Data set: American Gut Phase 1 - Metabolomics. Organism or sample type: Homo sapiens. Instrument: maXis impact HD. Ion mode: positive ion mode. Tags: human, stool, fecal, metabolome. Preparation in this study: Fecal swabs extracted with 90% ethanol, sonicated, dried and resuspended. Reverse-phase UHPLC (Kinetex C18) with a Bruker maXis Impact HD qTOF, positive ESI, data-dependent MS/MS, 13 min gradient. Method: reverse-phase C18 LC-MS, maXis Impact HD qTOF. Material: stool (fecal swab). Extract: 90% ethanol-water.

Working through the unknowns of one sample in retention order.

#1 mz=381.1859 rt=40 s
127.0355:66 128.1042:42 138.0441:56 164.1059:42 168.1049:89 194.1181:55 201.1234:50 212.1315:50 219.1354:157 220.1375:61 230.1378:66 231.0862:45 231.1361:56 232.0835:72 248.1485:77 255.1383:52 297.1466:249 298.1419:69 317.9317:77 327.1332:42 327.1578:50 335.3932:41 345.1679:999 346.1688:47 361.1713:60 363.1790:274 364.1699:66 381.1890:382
Ion formula probably C15H29N2O9+. This scan alone may not settle the call.

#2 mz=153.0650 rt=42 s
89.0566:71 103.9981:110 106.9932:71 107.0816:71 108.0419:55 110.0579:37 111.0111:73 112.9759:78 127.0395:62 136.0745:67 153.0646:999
Ion formula probably C7H9N2O2+. This scan alone may not settle the call.

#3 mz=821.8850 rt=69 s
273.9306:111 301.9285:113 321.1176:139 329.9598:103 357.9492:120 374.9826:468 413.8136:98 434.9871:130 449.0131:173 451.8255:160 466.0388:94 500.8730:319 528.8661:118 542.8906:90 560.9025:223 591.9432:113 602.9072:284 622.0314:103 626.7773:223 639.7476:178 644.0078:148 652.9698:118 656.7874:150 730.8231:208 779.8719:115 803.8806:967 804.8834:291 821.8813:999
Mass differences fit C2H2O to 779.8719, C3H9NO2 to 730.8231.

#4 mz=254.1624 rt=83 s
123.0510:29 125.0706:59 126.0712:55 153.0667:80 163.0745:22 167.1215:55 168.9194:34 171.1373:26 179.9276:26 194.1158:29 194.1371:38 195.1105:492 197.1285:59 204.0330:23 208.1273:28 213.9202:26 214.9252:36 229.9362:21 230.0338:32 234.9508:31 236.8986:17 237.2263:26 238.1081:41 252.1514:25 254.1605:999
C11H20N5O2+; most likely C11H19N5O2 as [M+H]+. No structure assigned. This scan alone may not settle the call.
Structure candidates for C11H19N5O2 [M+H]+, most likely first: Verpacamide A, NC(N)=NCCCC1NC(=O)C2CCCN2C1=O (0.36); not listed (0.64)
Peak formulas, by exact mass: 254.1605 = precursor; 197.1285 = C10H17N2O2+ (CH3N3 lost); 195.1105 = C8H13N5O+•; 125.0706 = C6H9N2O+

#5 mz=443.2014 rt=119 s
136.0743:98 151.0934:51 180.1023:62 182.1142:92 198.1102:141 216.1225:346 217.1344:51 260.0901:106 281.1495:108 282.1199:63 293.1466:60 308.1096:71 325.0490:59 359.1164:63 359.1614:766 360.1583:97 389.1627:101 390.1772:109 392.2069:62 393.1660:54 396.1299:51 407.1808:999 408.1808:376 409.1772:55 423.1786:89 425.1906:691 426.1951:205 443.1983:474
C20H31N2O9+; most likely C20H30N2O9 as [M+H]+. No structure assigned.
Structure candidates for C20H30N2O9 [M+H]+, most likely first: CC(C)C(NCC1(O)OCC(O)C(O)C1O)C(=O)NC(Cc1ccc(O)cc1)C(=O)O (0.17); CC(C)C(NCC(=O)C(O)C(O)C(O)CO)C(=O)NC(Cc1ccc(O)cc1)C(=O)O (in silico) (0.08); not listed (0.75)
Peak formulas, by exact mass: 443.1983 = precursor; 425.1906 = C20H29N2O8+ (H2O lost); 407.1808 = C20H27N2O7+ (2 H2O lost); 393.1660 = C19H25N2O7+ (CH6O2 lost); 359.1614 = C19H23N2O5+ (CH8O4 lost); 281.1495 = C14H21N2O4+; 260.0901 = C11H16O7+•; 217.1344 = C13H17N2O+; 216.1225 = C10H18NO4+; 180.1023 = C10H14NO2+

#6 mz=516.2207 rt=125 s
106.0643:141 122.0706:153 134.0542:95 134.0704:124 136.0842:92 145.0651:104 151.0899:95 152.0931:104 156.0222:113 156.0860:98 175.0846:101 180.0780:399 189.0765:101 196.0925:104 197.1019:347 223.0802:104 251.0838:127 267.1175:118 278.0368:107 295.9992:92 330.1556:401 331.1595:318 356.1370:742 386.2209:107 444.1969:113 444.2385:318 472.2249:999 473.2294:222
By mass alone: 134.0704 C7H8N3+, 122.0706 C6H8N3+, 106.0643 C7H8N+.

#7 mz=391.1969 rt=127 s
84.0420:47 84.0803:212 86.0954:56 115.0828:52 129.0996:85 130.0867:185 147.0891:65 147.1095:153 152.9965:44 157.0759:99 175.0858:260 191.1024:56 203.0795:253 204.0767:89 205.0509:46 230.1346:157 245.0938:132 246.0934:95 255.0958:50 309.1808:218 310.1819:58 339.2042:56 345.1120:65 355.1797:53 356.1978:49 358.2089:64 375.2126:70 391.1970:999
Ion formula probably C19H27N4O5+. This scan alone may not settle the call.
Structure candidates for C19H26N4O5 [M+H]+, most likely first: NCCCCC(NC(=O)CC1NC(=O)C(Cc2ccccc2)NC1=O)C(=O)O (in silico) (0.12); not listed (0.88)
Peak formulas, by exact mass: 391.1970 = precursor; 309.1808 = C16H25N2O4+ (C3H2N2O lost); 255.0958 = C11H15N2O5+; 245.0938 = C16H11N3+•; 204.0767 = C10H10N3O2+; 191.1024 = C7H15N2O4+; 175.0858 = C10H11N2O+; 157.0759 = C10H9N2+; 130.0867 = C6H12NO2+; 86.0954 = C5H12N+; 84.0803 = C5H10N+

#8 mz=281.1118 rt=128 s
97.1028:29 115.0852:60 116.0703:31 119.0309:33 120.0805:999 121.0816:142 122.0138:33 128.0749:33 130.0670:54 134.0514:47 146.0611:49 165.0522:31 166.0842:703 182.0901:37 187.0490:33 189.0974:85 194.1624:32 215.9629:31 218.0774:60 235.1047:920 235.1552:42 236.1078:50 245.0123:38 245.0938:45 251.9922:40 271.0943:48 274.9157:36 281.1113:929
Composition C13H17N2O5+; not identified further. This scan alone may not settle the call.
